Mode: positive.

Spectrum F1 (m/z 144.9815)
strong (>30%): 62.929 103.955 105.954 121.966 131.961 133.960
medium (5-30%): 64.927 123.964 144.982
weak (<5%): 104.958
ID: Likely inorganic or metal-containing ion. Elutes at 17.7 min.

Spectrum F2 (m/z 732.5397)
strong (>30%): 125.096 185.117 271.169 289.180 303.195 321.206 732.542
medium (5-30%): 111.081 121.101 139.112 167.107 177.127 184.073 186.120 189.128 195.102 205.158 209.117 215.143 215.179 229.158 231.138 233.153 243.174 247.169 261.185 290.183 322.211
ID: Ion formula probably C40H77NO8P+. The selected precursor is its M+2 isotope peak. Elutes at 18.1 min.

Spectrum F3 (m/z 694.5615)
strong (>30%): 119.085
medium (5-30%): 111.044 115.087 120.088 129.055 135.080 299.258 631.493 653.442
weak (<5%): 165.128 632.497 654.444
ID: By mass alone: 119.085 C9H11+, 115.087 C5H11N2O+. Elutes at 18.2 min.

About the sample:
Sample origin: Xestospongia (sponge)
Material: frozen sponge tissue
Setting: Solomon Islands
Method: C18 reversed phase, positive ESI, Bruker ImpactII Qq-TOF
Extract: dichloromethane-methanol (1:1)
Study: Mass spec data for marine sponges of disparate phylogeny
